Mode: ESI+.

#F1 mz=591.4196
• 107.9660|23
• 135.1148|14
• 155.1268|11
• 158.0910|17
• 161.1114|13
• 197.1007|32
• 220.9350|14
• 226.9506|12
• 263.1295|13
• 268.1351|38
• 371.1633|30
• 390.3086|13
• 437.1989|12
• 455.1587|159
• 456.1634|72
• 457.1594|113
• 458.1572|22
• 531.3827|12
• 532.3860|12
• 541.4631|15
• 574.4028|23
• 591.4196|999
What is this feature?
Ion formula C29H56N6NaO5+; adduct and structure open. Another ion of the same compound would help confirm this. Retention time: 623 s.

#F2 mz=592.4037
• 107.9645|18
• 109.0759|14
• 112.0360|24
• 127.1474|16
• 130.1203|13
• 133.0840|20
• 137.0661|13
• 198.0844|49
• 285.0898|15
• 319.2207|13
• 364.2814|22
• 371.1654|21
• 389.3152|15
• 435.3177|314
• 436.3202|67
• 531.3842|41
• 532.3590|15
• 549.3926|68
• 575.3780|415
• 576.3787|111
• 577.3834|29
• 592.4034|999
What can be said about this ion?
Likely formula C29H55N5O6 ([M+Na]+, ion C29H55N5NaO6+). Another ion of the same compound would help confirm this. Retention time: 630 s.
Peak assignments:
  m/z 112.0360 C3H7NNaO2+
  m/z 531.3842 C28H52N4NaO4+ (CH3NO2 lost)
  m/z 549.3926 C28H54N4NaO5+ (HNCO lost)
  m/z 575.3780 C29H52N4NaO6+ (NH3 lost)
  m/z 592.4034 precursor

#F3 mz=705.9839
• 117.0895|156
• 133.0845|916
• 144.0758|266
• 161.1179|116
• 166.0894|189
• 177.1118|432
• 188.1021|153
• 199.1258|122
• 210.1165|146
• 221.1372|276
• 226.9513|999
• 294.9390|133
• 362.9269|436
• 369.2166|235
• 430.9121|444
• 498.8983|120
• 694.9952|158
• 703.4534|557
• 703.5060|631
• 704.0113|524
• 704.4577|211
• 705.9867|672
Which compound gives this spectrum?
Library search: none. No formula scored well. Retention time: 857 s.

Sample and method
Source: Xenorhabdus
Acquired on: impact
Preparation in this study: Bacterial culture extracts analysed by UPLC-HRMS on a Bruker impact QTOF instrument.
Dataset: Xenorhabdus Photorhabdus GoetheUni
